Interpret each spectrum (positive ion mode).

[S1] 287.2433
strong (>30%): 100.076 [C5H10NO+ (*CCCNC(C)=O)] 171.149 [C9H19N2O+ (*CCCCNCCCNC(C)=O)]
medium (5-30%): 287.244 [C14H31N4O2+ (precursor)]
weak (<5%): 172.153 269.233 [C14H29N4O+]
Which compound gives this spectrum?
Likely N1,N12-Diacetylspermine, CC(=O)NCCCNCCCCNCCCNC(C)=O (C14H30N4O2, [M+H]+). Estimated probability 0.73. Eluted at 17 s.
Possible structures for C14H30N4O2 [M+H]+ (probability): N1,N12-Diacetylspermine, CC(=O)NCCCNCCCCNCCCNC(C)=O 73% | not listed 27%

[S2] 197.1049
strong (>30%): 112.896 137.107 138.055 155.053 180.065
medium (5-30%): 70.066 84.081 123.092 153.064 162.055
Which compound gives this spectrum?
The ion is C8H18KN2O+. This ion alone may not settle the call. Eluted at 17 s.

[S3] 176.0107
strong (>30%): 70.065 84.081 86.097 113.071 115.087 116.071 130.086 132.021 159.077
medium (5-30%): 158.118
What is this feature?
Tentative composition C7H7KNO2+. This ion alone may not settle the call. Much of the strong signal is not assigned to this ion. Eluted at 17 s.

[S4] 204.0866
strong (>30%): 70.065 [C4H8N+] 112.087 186.076 [C8H12NO4+]
medium (5-30%): 60.045 [C2H6NO+] 84.045 [C4H6NO+] 100.076 [C5H10NO+] 114.055 [C5H8NO2+] 130.050 [C5H8NO3+] 140.071 [C7H10NO2+] 142.050 [C6H8NO3+]
Annotation?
C8H14NO5+; most likely C8H13NO5 as [M+H]+. No structure assigned. Estimated probability 0.85. Eluted at 21 s.

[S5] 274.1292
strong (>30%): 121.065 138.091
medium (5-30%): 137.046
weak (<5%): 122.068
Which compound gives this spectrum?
Low-mass fragments fit 138.091 C8H12NO+, 137.046 C5H5N4O+, 121.065 C8H9O+. Candidate ion formulas, none certain: C13H24NOS2+, score 0.35. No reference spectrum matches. Eluted at 22 s.

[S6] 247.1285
strong (>30%): 72.081 [C4H10N+] 84.044 [C4H6NO+] 86.096 [C5H12N+] 118.086 [C5H12NO2+] 183.113 [C9H15N2O2+] 229.118 [C10H17N2O4+]
medium (5-30%): 102.055 [C4H8NO2+] 184.116 211.108 [C10H15N2O3+] 228.134
What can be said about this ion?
[M+H]+ of C10H18N2O5; a weak lead is H-glu-val-oh, CC(C)C(NC(=O)C(N)CCC(=O)O)C(=O)O or something close to it. Likely class: Carboxylic acids and derivatives. Estimated probability 0.52. Eluted at 22 s.
Possible structures for C10H18N2O5 [M+H]+ (probability): H-glu-val-oh, CC(C)C(NC(=O)C(N)CCC(=O)O)C(=O)O 42% | gamma-glutamylvaline, CC(C)C(NC(=O)CCC(N)C(=O)O)C(=O)O 11% | not listed 47%

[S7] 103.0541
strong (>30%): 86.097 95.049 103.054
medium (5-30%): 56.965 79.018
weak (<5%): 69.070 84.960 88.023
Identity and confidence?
No formula scored well. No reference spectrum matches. Eluted at 24 s.

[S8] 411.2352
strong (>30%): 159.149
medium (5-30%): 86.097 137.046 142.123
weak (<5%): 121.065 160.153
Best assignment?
Low-mass fragments fit 159.149 C8H19N2O+, 142.123 C8H16NO+, 137.046 C5H5N4O+, 86.097 C5H12N+. Candidate ion formulas, none certain: C18H31N6O5+, score 0.24. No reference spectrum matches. Eluted at 24 s.

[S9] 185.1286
strong (>30%): 84.081 [C5H10N+] 84.960 86.097 [C5H12N+] 125.107 [C7H13N2+] 126.091 [C7H12NO+] 140.071 [C7H10NO2+] 166.050 185.128 [C9H17N2O2+ (precursor)]
medium (5-30%): 72.081 [C4H10N+] 112.076 [C6H10NO+]
Best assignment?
Tentative composition C9H17N2O2+. Estimated probability 0.78. Eluted at 25 s.
Possible structures for C9H16N2O2 [M+H]+ (probability): CC(=O)NCCCCCNC=C=O (in silico) 10% | N-(4-acetamidobutyl)prop-2-enamide, C=CC(=O)NCCCCNC(C)=O (in silico) 5% | not listed 85%

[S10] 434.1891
strong (>30%): 121.065 [C8H9O+] 138.091 [C8H12NO+] 169.097 [C8H13N2O2+] 434.189 [C17H32N5O4S2+ (precursor)]
medium (5-30%): 70.065 [C4H8N+] 72.081 [C4H10N+] 127.087 [C6H11N2O+] 159.149 [C8H19N2O+] 201.069 323.157 [C12H27N4O2S2+]
Which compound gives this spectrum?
C17H32N5O4S2+; most likely C17H31N5O4S2 as [M+H]+. No structure assigned. A better scan would help confirm this. Estimated probability 0.81. Eluted at 26 s.

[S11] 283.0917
strong (>30%): 84.045 [C4H6NO+] 130.050 [C5H8NO3+] 154.050 [C7H8NO3+]
medium (5-30%): 121.065 [C8H9O+] 136.039 [C7H6NO2+] 247.071 [C12H11N2O4+] 248.055 [C12H10NO5+] 266.066 [C12H12NO6+] 283.093 [C12H15N2O6+ (precursor)]
weak (<5%): 152.057
What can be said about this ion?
C12H15N2O6+; most likely C12H14N2O6 as [M+H]+. No structure assigned. Likely class: Carboxylic acids and derivatives. Estimated probability 0.99. Eluted at 27 s.
Possible structures for C12H14N2O6 [M+H]+ (probability): NC(CCC(=O)Nc1ccc(O)c(C(=O)O)c1)C(=O)O 6% | NC(CCC(=O)Nc1cc(C(=O)O)ccc1O)C(=O)O (in silico) 4% | not listed 90%

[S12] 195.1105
strong (>30%): 121.065 [C8H9O+] 154.050 195.110 [C8H16N2NaO2+ (precursor)]
medium (5-30%): 84.081 [C5H10N+] 86.097 [C5H12N+] 109.076 [C6H9N2+] 126.103 129.102 [C6H13N2O+] 135.044 136.039
Best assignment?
C8H16N2NaO2+; most likely C8H16N2O2 as [M+Na]+. No structure assigned. This ion alone may not settle the call. Estimated probability 0.90. Eluted at 27 s.

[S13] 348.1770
strong (>30%): 86.097 [C5H12N+] 173.129 [C8H17N2O2+] 187.144 [C9H19N2O2+]
medium (5-30%): 72.081 [C4H10N+] 74.060 [C3H8NO+] 84.081 [C5H10N+] 148.061 [C5H10NO4+] 174.169 175.171 201.123 [C9H17N2O3+]
Best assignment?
C14H26N3O7+; most likely C14H25N3O7 as [M+H]+. No structure assigned. Likely class: Polypeptides. Estimated probability 0.95. Eluted at 28 s.
Possible structures for C14H25N3O7 [M+H]+ (probability): Leu-Ser-Glu, CC(C)CC(N)C(=O)NC(CO)C(=O)NC(CCC(=O)O)C(=O)O 17% | not listed 83%

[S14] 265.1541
strong (>30%): 120.081 [C8H10N+] 166.086 [C9H12NO2+]
medium (5-30%): 100.076 [C5H10NO+]
weak (<5%): 121.084 149.060 167.090
Annotation?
[M+H]+ of C14H20N2O3; a weak lead is 2-(5-aminopentanoylamino)-3-phenylpropanoic acid, NCCCCC(=O)NC(Cc1ccccc1)C(=O)O or something close to it. Estimated probability 0.52. Eluted at 29 s.
Possible structures for C14H20N2O3 [M+H]+ (probability): 2-(5-aminopentanoylamino)-3-phenylpropanoic acid, NCCCCC(=O)NC(Cc1ccccc1)C(=O)O 24% | 2-(4-aminopentanoylamino)-3-phenylpropanoic acid, CC(N)CCC(=O)NC(Cc1ccccc1)C(=O)O 11% | 2-[(4-amino-2-methylbutanoyl)amino]-3-phenylpropanoic acid, CC(CCN)C(=O)NC(Cc1ccccc1)C(=O)O 4% | not listed 61%

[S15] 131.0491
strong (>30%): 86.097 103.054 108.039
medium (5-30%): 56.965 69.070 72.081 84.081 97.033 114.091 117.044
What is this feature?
Losses from the precursor: CO to 103.054. Low-mass fragments fit 117.044 C7H5N2+, 103.054 C8H7+, 84.081 C5H10N+, 69.070 C5H9+. No formula scored well. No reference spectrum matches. Eluted at 30 s.

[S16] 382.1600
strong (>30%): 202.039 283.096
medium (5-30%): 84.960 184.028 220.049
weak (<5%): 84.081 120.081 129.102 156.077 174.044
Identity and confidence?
Tentative composition C17H24N3O7+. A better scan would help confirm this. Eluted at 31 s.

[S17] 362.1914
strong (>30%): 86.097 [C5H12N+] 120.066 [C4H10NO3+] 215.139 [C10H19N2O3+]
medium (5-30%): 84.081 [C5H10N+] 102.055 [C4H8NO2+] 132.102 [C6H14NO2+] 187.144 [C9H19N2O2+] 197.129 [C10H17N2O2+] 203.139 [C9H19N2O3+] 243.134 [C11H19N2O4+]
Identity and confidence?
[M+H]+ of C15H27N3O7; a weak lead is Leu-Thr-Glu, CC(C)CC(N)C(=O)NC(C(=O)NC(CCC(=O)O)C(=O)O)C(C)O or something close to it. Likely class: Polypeptides. Estimated probability 0.51. Eluted at 31 s.
Possible structures for C15H27N3O7 [M+H]+ (probability): Leu-Glu-Thr, CC(C)CC(N)C(=O)NC(CCC(=O)O)C(=O)NC(C(=O)O)C(C)O 9% | Ile-Glu-Thr, CCC(C)C(N)C(=O)NC(CCC(=O)O)C(=O)NC(C(=O)O)C(C)O 5% | Leu-Thr-Glu, CC(C)CC(N)C(=O)NC(C(=O)NC(CCC(=O)O)C(=O)O)C(C)O 4% | not listed 82%

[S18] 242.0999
strong (>30%): 242.100 [C9H17NNaO5+ (precursor)]
medium (5-30%): 83.060 84.045 [C4H6NO+] 86.097 [C5H12N+] 112.037 [C3H7NNaO2+] 129.066 132.102 [C6H14NO2+] 153.052 [C6H10NaO3+] 197.129 224.090 [C9H15NNaO4+]
Best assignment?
Tentatively pantothenic acid, CC(C)(CO)C(O)C(=O)NCCC(=O)O (C9H17NO5, [M+Na]+). Estimated probability 0.59. Eluted at 32 s.
Possible structures for C9H17NO5 [M+Na]+ (probability): pantothenic acid, CC(C)(CO)C(O)C(=O)NCCC(=O)O 59% | not listed 41%

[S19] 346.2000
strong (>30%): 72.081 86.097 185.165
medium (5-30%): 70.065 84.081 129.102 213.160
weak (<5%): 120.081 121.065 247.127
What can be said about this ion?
Low-mass fragments fit 86.097 C5H12N+, 84.081 C5H10N+, 72.081 C4H10N+, 70.065 C4H8N+. Possible markers: 86.097 (leucine or isoleucine immonium). No formula scored well. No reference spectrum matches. Eluted at 33 s.

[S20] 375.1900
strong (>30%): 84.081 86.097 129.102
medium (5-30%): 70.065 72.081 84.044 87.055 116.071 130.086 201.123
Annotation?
Low-mass fragments fit 130.086 C6H12NO2+, 129.102 C6H13N2O+, 116.071 C5H10NO2+, 87.055 C3H7N2O+, 86.097 C5H12N+, 84.081 C5H10N+, 84.044 C4H6NO+, 72.081 C4H10N+, 70.065 C4H8N+. Possible markers: 86.097 (leucine or isoleucine immonium), 84.081 (lysine or pipecolate immonium), 70.065 (proline immonium). No formula scored well. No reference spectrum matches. Eluted at 33 s.

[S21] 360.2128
strong (>30%): 72.081 [C4H10N+] 86.097 [C5H12N+] 185.165 [C10H21N2O+]
medium (5-30%): 84.081 [C5H10N+] 129.102 [C6H13N2O+] 138.055 [C7H8NO2+] 148.060 [C5H10NO4+] 213.160 [C11H21N2O2+] 247.128 [C10H19N2O5+]
weak (<5%): 140.069
Best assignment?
[M+H]+ of C16H29N3O6; a weak lead is Ile-Val-Glu, CCC(C)C(N)C(=O)NC(C(=O)NC(CCC(=O)O)C(=O)O)C(C)C or something close to it. Likely class: Polypeptides. Estimated probability 0.51. Eluted at 34 s.
Possible structures for C16H29N3O6 [M+H]+ (probability): Leu-Val-Glu, CC(C)CC(N)C(=O)NC(C(=O)NC(CCC(=O)O)C(=O)O)C(C)C 18% | Ile-Val-Glu, CCC(C)C(N)C(=O)NC(C(=O)NC(CCC(=O)O)C(=O)O)C(C)C 9% | Val-Leu-Glu, CC(C)CC(NC(=O)C(N)C(C)C)C(=O)NC(CCC(=O)O)C(=O)O 4% | not listed 69%

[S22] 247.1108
strong (>30%): 86.097 [C5H12N+] 104.053 [C4H10NS+] 116.071 [C5H10NO2+]
medium (5-30%): 56.050 [C3H6N+] 70.065 [C4H8N+] 132.102 [C6H14NO2+] 141.102 [C7H13N2O+] 166.086 [C9H12NO2+] 201.123 [C9H17N2O3+] 212.092
What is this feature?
[M+H]+ of C10H18N2O3S; a weak lead is Methionylproline, CSCCC(N)C(=O)N1CCCC1C(=O)O or something close to it. Likely class: Carboxylic acids and derivatives. Estimated probability 0.68. Eluted at 34 s.
Possible structures for C10H18N2O3S [M+H]+ (probability): Methionylproline, CSCCC(N)C(=O)N1CCCC1C(=O)O 68% | not listed 32%

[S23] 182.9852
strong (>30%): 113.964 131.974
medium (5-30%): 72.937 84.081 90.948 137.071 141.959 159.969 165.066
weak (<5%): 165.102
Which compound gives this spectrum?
Reads as inorganic or metal-containing ion. Estimated probability 0.80. Eluted at 36 s.

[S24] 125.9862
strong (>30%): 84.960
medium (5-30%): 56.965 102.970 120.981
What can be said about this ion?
Reads as calcium adduct ion (CaC3H4NO2+). Estimated probability 0.65. Eluted at 36 s.

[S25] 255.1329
strong (>30%): 84.081 [C5H10N+] 148.112 [C10H14N+] 175.123 [C11H15N2+] 255.134 [C12H19N2O4+ (precursor)]
medium (5-30%): 140.034 [C6H6NO3+] 158.097 [C11H12N+] 166.050 [C8H8NO3+] 191.118 [C11H15N2O+] 237.123 [C12H17N2O3+] 237.159
What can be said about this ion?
[M+H]+ of C12H18N2O4; a weak lead is pyrraline, NC(CCCCn1c(C=O)ccc1CO)C(=O)O or something close to it. Likely class: Carboxylic acids and derivatives. Estimated probability 0.50. Eluted at 36 s.
Possible structures for C12H18N2O4 [M+H]+ (probability): pyrraline, NC(CCCCn1c(C=O)ccc1CO)C(=O)O 18% | not listed 82%

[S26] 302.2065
strong (>30%): 72.081 [C4H10N+] 86.097 [C5H12N+] 185.165 [C10H21N2O+]
medium (5-30%): 70.065 [C4H8N+] 84.081 [C5H10N+] 116.071 [C5H10NO2+] 130.065 [C9H8N+] 130.086 [C6H12NO2+] 189.123 [C8H17N2O3+] 213.160 [C11H21N2O2+]
What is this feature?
[M+H]+ of C14H27N3O4; a weak lead is Ile-Val-Ala, CCC(C)C(N)C(=O)NC(C(=O)NC(C)C(=O)O)C(C)C or something close to it. Estimated probability 0.51. Eluted at 38 s.
Possible structures for C14H27N3O4 [M+H]+ (probability): Ile-Val-Ala, CCC(C)C(N)C(=O)NC(C(=O)NC(C)C(=O)O)C(C)C 24% | Val-Ile-Ala, CCC(C)C(NC(=O)C(N)C(C)C)C(=O)NC(C)C(=O)O 4% | Leu-Val-Ala, CC(C)CC(N)C(=O)NC(C(=O)NC(C)C(=O)O)C(C)C 3% | not listed 69%

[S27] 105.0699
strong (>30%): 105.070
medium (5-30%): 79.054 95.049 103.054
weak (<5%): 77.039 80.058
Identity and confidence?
The ion is C8H9+. Eluted at 38 s.

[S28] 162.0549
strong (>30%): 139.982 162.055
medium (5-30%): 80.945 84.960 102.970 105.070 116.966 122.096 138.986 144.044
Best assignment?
Reads as magnesium adduct ion (MgC3H12N3OS+). Estimated probability 0.56. Eluted at 39 s.

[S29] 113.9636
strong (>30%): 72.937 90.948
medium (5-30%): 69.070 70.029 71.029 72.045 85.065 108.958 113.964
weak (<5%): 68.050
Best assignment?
Reads as iron adduct ion (FeC2H4NO+). Estimated probability 0.97. Eluted at 39 s.

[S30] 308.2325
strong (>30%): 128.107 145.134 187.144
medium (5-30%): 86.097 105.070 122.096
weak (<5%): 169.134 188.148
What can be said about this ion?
Candidate ion formulas, none certain: C17H30N3O2+, score 0.75. Top candidate: [M+H]+ of C17H29N3O2. If C17H30N3O2+: peaks explained: 187.144 C9H19N2O2+, 169.134 C9H17N2O+, 145.134 C7H17N2O+, 128.107 C7H14NO+, 122.096 C8H12N+, 105.070 C8H9+, 86.097 C5H12N+. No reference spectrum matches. Eluted at 39 s.

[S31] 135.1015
strong (>30%): 73.065 [C4H9O+ (*CCOCC)]
medium (5-30%): 80.050 89.060 [C4H9O2+] 108.044
weak (<5%): 56.965 74.068
What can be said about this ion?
Likely 2-(2-Ethoxyethoxy)ethanol, CCOCCOCCO (C6H14O3, [M+H]+). A better scan would help confirm this. Estimated probability 0.76. Eluted at 41 s.
Possible structures for C6H14O3 [M+H]+ (probability): 2-(2-Ethoxyethoxy)ethanol, CCOCCOCCO 76% | not listed 24%

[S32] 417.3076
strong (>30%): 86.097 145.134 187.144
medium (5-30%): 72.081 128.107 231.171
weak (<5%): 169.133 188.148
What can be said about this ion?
Low-mass fragments fit 145.134 C7H17N2O+, 128.107 C7H14NO+, 86.097 C5H12N+, 72.081 C4H10N+. Possible markers: 86.097 (leucine or isoleucine immonium). Candidate ion formulas, none certain: C20H41N4O5+, score 0.45. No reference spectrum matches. Eluted at 43 s.

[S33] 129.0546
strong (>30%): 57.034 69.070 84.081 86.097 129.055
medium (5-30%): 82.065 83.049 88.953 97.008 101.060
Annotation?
Losses from the precursor: CO to 101.060, CH2O2 to 83.049. Low-mass fragments fit 101.060 C5H9O2+, 83.049 C5H7O+, 69.070 C5H9+, 57.034 C3H5O+. No formula scored well. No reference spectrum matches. Eluted at 43 s.

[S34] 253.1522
strong (>30%): 120.081 [C8H10N+] 166.086 [C9H12NO2+] 236.128 253.152 [C11H22N2NaO3+ (precursor)]
medium (5-30%): 60.045 [C2H6NO+] 84.081 [C5H10N+] 105.070 [C8H9+] 140.068 [C5H11NNaO2+] 154.084 [C6H13NNaO2+] 236.093
What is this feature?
Tentative composition C11H22N2NaO3+. Estimated probability 0.74. Eluted at 45 s.

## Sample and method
Organism: Homo sapiens
Acquired on: Q Exactive
Preparation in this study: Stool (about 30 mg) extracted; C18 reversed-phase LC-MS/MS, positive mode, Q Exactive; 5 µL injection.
Clinical group: inflammatory bowel disease
Method: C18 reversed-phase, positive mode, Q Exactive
Material: feces
Data set: SEED - Hyperbaric
Repository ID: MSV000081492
